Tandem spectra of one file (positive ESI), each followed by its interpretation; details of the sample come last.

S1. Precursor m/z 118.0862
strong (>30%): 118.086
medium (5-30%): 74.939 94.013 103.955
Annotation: The ion is C5H12NO2+. Eluted at 490 s.

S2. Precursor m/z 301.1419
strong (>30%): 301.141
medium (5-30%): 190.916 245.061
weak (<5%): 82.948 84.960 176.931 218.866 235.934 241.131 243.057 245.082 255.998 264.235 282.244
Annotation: Tentative composition C16H22NaO4+. A better scan would help confirm this. Eluted at 522 s.

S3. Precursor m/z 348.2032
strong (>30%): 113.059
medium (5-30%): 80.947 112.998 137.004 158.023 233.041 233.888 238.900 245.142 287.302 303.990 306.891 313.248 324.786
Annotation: Tentative composition C16H30NO7+. Eluted at 384 s.

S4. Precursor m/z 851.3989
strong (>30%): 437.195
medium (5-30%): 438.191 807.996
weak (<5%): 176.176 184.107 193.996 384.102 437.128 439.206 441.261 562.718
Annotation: Tentative composition C48H60NaO12+. Eluted at 420 s.

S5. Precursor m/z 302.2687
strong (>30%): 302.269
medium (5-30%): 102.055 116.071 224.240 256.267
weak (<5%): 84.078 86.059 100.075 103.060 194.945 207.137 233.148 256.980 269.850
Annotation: Main product ions: 116.071 C5H10NO2+, 102.055 C4H8NO2+, 86.059 C4H8NO+. C17H36NO3+; most likely C17H35NO3 as [M+H]+. No structure assigned. Eluted at 427 s.

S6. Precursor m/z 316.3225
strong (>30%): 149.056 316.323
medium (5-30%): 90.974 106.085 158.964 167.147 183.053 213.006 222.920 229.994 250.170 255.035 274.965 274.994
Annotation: Tentative composition C19H42NO2+. A better scan would help confirm this. Some main peaks are unassigned, so the spectrum may be mixed. Eluted at 451 s.

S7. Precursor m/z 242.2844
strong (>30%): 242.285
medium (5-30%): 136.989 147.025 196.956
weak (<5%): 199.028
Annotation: The ion is C16H36N+. Eluted at 487 s.

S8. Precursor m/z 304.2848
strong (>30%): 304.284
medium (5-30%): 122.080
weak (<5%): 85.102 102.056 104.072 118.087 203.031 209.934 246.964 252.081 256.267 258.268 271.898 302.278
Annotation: Tentative composition C17H38NO3+. A better scan would help confirm this. Eluted at 414 s.

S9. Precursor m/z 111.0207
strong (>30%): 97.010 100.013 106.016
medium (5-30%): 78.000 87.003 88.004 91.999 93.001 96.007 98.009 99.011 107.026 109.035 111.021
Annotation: Tentative composition C2H8O3P+. A better scan would help confirm this. Some main peaks are unassigned, so the spectrum may be mixed. Eluted at 519 s.

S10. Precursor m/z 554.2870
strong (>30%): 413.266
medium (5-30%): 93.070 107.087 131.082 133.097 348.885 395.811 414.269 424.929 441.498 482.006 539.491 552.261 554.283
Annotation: Precursor loses C2H8NO4P to 413.266. No formula scored well. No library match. Eluted at 493 s.

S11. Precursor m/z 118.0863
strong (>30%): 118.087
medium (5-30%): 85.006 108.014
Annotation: Tentative composition C5H12NO2+. A better scan would help confirm this. Eluted at 370 s.

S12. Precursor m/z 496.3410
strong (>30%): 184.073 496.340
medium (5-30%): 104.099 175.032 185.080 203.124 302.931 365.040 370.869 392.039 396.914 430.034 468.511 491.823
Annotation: Tentative composition C24H51NO7P+. Eluted at 496 s.

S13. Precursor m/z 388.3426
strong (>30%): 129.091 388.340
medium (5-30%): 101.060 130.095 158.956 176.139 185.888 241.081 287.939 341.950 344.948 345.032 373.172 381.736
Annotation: Tentative composition C22H46NO4+. Eluted at 500 s.

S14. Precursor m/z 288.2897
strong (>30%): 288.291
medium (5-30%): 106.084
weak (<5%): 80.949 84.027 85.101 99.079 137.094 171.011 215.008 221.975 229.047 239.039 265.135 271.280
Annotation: Tentative composition C17H38NO2+. Eluted at 401 s.

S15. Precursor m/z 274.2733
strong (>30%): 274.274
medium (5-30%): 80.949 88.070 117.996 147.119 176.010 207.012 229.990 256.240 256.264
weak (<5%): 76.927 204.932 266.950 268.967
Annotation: Precursor loses H2O to 256.264. Tentative composition C16H36NO2+. A better scan would help confirm this. Eluted at 391 s.

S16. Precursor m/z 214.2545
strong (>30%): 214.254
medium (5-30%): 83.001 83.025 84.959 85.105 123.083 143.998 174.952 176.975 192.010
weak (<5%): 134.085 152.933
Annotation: Tentative composition C14H32N+. A better scan would help confirm this. Eluted at 450 s.

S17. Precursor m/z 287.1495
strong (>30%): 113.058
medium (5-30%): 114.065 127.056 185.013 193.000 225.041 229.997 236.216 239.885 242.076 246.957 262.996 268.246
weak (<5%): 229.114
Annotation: Tentative composition C14H23O6+. This ion alone may not settle the call. Eluted at 380 s.

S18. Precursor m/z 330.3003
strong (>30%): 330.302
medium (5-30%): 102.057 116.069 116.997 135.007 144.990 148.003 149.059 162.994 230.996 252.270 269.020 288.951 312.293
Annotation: Tentative composition C19H40NO3+. Eluted at 477 s.

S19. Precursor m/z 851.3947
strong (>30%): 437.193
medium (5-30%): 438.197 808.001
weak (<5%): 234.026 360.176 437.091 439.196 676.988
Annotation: Tentative composition C48H60NaO12+. Eluted at 441 s.

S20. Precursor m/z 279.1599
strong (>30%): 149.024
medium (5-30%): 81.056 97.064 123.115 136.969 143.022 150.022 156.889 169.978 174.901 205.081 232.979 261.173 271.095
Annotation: Fragment formulas: 149.024 C8H5O3+, 97.064 C6H9O+. [M+H]+ of C16H22O4; a weak lead is Dibutyl phthalate, CCCCOC(=O)c1ccccc1C(=O)OCCCC or something close to it. Likely class: Benzene and substituted derivatives. Eluted at 522 s.
Ranked candidates for C16H22O4 [M+H]+: Dibutyl phthalate, CCCCOC(=O)c1ccccc1C(=O)OCCCC: 0.34 | Butyl isobutyl phthalate, CCCCOC(=O)c1ccccc1C(=O)OCC(C)C: 0.09 | other: 0.57

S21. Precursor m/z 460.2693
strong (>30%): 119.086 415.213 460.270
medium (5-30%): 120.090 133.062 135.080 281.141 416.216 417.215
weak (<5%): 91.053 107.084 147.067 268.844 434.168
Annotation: Precursor loses C2H7N to 415.213. Tentative composition C26H38NO6+. Eluted at 435 s.

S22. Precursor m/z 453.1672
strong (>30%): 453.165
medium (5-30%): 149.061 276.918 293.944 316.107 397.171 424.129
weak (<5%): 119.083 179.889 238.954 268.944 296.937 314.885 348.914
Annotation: Tentative composition C24H30KO6+. This ion alone may not settle the call. Eluted at 419 s.

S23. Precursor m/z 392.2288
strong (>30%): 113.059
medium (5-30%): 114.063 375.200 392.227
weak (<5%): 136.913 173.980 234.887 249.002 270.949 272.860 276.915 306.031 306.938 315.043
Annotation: Precursor loses NH3 to 375.200. Assigned ions: 375.200 C18H31O8+, 113.059 C6H9O2+. Tentative composition C18H34NO8+. Eluted at 385 s.

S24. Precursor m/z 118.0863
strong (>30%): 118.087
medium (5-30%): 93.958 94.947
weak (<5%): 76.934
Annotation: Tentative composition C5H12NO2+. Eluted at 522 s.

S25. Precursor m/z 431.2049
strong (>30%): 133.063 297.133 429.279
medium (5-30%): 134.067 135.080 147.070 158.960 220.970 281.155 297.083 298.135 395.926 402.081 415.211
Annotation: Tentative composition C24H31O7+. A better scan would help confirm this. Eluted at 416 s.

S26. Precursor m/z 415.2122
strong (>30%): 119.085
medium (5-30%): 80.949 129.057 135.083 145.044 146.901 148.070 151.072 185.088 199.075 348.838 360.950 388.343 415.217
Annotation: Fragments: 199.075 C13H11O2+, 119.085 C9H11+. C24H31O6+; most likely C24H30O6 as [M+H]+. No structure assigned. Eluted at 468 s.

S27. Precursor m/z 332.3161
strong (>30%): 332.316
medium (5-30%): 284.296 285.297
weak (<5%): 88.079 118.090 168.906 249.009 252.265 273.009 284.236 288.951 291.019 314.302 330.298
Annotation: Tentative composition C19H42NO3+. Eluted at 473 s.

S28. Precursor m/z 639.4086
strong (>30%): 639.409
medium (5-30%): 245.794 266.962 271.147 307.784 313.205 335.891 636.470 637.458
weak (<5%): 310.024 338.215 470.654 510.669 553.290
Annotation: Tentative composition C33H60NaO10+. This ion alone may not settle the call. Eluted at 539 s.

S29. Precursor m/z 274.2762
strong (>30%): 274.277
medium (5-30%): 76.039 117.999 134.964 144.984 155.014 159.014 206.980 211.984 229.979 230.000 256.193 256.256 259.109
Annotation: Tentative composition C16H36NO2+. A better scan would help confirm this. Eluted at 395 s.

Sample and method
Instrument: maXis
Study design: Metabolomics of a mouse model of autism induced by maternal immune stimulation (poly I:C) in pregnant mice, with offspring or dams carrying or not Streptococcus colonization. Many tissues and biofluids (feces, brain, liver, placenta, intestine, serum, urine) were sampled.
Sample: run type: pooled QC
Data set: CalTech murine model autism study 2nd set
